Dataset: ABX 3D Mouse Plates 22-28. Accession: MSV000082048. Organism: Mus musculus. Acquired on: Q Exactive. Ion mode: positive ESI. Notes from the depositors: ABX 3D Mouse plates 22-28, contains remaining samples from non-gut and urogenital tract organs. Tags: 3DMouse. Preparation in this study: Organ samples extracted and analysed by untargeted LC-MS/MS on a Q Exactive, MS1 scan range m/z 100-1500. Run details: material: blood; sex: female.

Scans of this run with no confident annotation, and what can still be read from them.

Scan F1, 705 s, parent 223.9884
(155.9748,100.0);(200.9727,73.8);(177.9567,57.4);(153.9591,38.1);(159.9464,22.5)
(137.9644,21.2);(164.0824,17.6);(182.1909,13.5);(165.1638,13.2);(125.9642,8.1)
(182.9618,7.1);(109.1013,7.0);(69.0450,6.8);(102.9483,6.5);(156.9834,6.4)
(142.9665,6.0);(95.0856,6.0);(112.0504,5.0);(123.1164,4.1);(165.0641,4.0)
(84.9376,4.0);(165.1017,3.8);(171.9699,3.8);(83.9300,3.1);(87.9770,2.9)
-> Likely inorganic or metal-containing ion.

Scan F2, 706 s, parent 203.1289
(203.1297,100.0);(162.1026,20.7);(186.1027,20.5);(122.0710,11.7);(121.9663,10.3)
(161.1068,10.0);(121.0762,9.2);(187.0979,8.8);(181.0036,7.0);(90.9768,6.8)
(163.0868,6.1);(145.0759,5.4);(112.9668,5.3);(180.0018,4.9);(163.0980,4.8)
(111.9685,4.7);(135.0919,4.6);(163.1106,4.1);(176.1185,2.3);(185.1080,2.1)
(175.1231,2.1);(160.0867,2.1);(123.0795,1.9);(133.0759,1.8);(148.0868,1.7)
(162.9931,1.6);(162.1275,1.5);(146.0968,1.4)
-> Composition C11H15N4+; not identified further. This scan alone may not settle the call.
Annotated peaks: 121.0762 = C7H9N2+; 122.0710 = C6H8N3+; 133.0759 = C8H9N2+; 135.0919 = C8H11N2+; 145.0759 = C9H9N2+; 146.0968 = C10H12N+; 148.0868 = C8H10N3+; 160.0867 = C9H10N3+; 161.1068 = C10H13N2+; 162.1026 = C9H12N3+; 163.0980 = C8H11N4+; 163.1106 = C9H13N3+•; 176.1185 = C10H14N3+; 186.1027 = C11H12N3+; 187.0979 = C10H11N4+; 203.1297 = C11H15N4+ (precursor)

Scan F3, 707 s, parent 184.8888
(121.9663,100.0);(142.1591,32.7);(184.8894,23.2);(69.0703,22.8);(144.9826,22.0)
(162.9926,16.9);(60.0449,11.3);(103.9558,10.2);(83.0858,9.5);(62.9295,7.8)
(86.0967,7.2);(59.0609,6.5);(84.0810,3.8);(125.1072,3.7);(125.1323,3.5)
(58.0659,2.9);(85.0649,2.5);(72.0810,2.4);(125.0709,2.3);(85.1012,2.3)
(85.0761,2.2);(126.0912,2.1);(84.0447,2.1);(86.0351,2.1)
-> Unassigned.

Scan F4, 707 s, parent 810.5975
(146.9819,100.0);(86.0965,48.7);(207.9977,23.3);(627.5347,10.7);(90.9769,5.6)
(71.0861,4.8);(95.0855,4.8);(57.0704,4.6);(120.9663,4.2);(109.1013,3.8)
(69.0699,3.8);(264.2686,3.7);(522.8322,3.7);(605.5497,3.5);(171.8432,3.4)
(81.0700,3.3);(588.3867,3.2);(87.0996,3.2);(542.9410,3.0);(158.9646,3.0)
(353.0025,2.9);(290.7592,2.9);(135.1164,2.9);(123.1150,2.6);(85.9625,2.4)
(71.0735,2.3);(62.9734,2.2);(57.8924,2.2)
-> Ion formula probably C46H85NO8P+. This scan alone may not settle the call. Much of the strong signal is not assigned to this ion.

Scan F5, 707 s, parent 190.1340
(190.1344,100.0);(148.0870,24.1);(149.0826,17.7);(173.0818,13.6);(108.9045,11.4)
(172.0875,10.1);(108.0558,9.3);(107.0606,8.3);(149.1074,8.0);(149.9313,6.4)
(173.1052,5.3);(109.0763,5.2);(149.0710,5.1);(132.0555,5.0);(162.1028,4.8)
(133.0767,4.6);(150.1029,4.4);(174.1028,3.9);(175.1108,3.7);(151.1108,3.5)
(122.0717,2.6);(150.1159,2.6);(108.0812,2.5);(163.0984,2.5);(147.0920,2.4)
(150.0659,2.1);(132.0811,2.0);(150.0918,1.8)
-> Ion formula probably C11H16N3+. This scan alone may not settle the call.
Annotated peaks: 107.0606 = C6H7N2+; 108.0558 = C5H6N3+; 108.0812 = C7H10N+; 109.0763 = C6H9N2+; 122.0717 = C6H8N3+; 132.0555 = C7H6N3+; 132.0811 = C9H10N+; 133.0767 = C8H9N2+; 147.0920 = C9H11N2+; 148.0870 = C8H10N3+; 149.1074 = C9H13N2+; 150.1029 = C8H12N3+; 150.1159 = C9H14N2+•; 151.1108 = C8H13N3+•; 162.1028 = C9H12N3+; 174.1028 = C10H12N3+; 175.1108 = C10H13N3+•; 190.1344 = C11H16N3+ (precursor)

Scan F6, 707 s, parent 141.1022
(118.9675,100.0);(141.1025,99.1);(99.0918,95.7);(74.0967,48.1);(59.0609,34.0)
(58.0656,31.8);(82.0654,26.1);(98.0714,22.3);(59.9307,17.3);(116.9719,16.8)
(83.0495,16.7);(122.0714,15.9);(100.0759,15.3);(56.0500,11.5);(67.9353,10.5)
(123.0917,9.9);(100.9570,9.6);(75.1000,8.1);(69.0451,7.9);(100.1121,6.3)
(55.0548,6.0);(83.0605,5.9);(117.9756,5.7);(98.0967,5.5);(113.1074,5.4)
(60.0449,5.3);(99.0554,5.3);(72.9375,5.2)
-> Ion C7H13N2O+, likely [M+H]+ of C7H12N2O; structure open.
Annotated peaks: 55.0548 = C4H7+; 56.0500 = C3H6N+; 58.0656 = C3H8N+; 59.0609 = C2H7N2+; 60.0449 = C2H6NO+; 69.0451 = C3H5N2+; 74.0967 = C4H12N+; 82.0654 = C5H8N+; 83.0495 = C5H7O+; 83.0605 = C4H7N2+; 98.0967 = C6H12N+; 99.0554 = C4H7N2O+; 99.0918 = C5H11N2+; 100.0759 = C5H10NO+; 113.1074 = C6H13N2+; 123.0917 = C7H11N2+; 141.1025 = C7H13N2O+ (precursor)

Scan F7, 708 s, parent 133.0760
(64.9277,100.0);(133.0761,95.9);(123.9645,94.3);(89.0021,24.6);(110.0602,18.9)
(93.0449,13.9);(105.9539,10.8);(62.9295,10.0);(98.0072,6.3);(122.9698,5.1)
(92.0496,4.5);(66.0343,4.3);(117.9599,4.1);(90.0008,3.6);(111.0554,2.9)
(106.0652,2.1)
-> Ion formula probably C8H9N2+. This spectrum alone may not be enough to confirm it. Much of the strong signal is not assigned to this ion.

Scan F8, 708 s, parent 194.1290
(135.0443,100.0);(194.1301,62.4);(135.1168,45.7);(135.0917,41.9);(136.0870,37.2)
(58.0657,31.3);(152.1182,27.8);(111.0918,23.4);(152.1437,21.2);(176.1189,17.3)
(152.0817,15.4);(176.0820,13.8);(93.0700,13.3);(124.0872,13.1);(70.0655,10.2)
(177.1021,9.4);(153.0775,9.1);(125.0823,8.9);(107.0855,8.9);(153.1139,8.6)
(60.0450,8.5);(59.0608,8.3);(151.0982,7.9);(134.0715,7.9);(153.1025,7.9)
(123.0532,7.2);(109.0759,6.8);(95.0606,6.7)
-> Ion C10H16N3O+, likely [M+H]+ of C10H15N3O; structure open.
Annotated peaks: 58.0657 = C3H8N+; 59.0608 = C2H7N2+; 60.0450 = C2H6NO+; 70.0655 = C4H8N+; 93.0700 = C7H9+; 95.0606 = C5H7N2+; 107.0855 = C8H11+; 109.0759 = C6H9N2+; 111.0918 = C6H11N2+; 124.0872 = C6H10N3+; 134.0715 = C7H8N3+; 135.0917 = C8H11N2+; 136.0870 = C7H10N3+; 152.0817 = C7H10N3O+; 152.1182 = C8H14N3+; 153.1025 = C8H13N2O+; 176.1189 = C10H14N3+; 177.1021 = C10H13N2O+; 194.1301 = C10H16N3O+ (precursor)

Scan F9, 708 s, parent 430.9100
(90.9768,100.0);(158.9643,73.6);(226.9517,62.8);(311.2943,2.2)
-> Likely inorganic or metal-containing ion.

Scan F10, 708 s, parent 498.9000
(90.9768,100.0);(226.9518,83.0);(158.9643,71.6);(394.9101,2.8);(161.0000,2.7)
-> Probably not a sample metabolite as such: salt cluster ion, C7H3O10F6Na6+.

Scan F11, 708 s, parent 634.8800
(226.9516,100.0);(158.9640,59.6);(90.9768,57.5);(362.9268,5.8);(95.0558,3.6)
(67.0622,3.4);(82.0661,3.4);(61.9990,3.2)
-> Likely inorganic or metal-containing ion.

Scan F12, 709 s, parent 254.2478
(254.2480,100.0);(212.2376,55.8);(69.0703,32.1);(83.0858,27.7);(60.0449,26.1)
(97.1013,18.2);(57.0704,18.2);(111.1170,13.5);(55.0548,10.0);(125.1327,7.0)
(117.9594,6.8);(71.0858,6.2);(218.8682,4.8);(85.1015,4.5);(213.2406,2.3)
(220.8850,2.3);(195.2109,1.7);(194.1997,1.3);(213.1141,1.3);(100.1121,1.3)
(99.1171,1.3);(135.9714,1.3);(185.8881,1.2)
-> Ion C16H32NO+, likely [M+H]+ of C16H31NO; structure open.
Annotated peaks: 55.0548 = C4H7+; 57.0704 = C4H9+; 60.0449 = C2H6NO+; 69.0703 = C5H9+; 71.0858 = C5H11+; 83.0858 = C6H11+; 85.1015 = C6H13+; 97.1013 = C7H13+; 111.1170 = C8H15+; 125.1327 = C9H17+; 212.2376 = C14H30N+; 254.2480 = C16H32NO+ (precursor)

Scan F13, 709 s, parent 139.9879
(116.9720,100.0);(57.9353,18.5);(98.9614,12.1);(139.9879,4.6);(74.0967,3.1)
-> Likely inorganic or metal-containing ion. This scan alone may not settle the call.

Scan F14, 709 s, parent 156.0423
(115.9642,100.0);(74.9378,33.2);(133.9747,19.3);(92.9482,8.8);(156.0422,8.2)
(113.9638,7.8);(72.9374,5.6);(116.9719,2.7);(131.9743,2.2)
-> Likely inorganic or metal-containing ion.

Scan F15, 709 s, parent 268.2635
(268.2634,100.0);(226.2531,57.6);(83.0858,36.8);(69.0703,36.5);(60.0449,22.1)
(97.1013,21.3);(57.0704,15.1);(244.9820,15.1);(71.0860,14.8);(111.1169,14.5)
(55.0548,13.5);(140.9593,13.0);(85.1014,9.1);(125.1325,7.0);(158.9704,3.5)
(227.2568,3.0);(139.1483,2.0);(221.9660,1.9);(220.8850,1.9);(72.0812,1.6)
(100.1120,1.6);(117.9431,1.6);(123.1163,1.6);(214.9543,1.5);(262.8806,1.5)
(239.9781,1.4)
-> Ion C17H34NO+, likely [M+H]+ of C17H33NO; structure open.
Ranked candidates for C17H33NO [M+H]+: N-[(E)-pentadec-2-enyl]acetamide, CCCCCCCCCCCCC=CCNC(C)=O (0.26); something else (0.74)
Annotated peaks: 55.0548 = C4H7+; 57.0704 = C4H9+; 60.0449 = C2H6NO+; 69.0703 = C5H9+; 71.0860 = C5H11+; 83.0858 = C6H11+; 85.1014 = C6H13+; 97.1013 = C7H13+; 111.1169 = C8H15+; 125.1325 = C9H17+; 226.2531 = C15H32N+; 268.2634 = C17H34NO+ (precursor)

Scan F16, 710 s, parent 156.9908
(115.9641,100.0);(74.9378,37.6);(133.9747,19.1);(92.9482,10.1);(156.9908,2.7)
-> Likely inorganic or metal-containing ion.

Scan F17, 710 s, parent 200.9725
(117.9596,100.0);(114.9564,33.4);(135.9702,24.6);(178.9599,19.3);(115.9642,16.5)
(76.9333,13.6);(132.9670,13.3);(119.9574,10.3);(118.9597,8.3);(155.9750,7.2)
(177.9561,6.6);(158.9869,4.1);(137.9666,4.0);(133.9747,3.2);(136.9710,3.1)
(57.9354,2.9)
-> Likely inorganic or metal-containing ion.

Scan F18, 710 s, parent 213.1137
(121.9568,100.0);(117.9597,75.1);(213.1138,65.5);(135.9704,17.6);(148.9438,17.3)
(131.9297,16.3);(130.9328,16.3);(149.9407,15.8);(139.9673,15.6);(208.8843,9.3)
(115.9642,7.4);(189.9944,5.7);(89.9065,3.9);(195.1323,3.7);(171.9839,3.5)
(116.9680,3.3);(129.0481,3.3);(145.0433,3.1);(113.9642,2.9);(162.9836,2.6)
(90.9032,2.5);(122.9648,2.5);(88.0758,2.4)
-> Likely inorganic or metal-containing ion. This scan alone may not settle the call.

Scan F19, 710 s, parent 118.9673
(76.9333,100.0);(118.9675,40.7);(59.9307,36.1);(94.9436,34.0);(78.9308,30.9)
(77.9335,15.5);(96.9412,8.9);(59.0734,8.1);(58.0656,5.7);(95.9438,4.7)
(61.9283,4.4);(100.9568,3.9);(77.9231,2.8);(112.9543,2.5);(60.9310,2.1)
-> Likely inorganic or metal-containing ion.
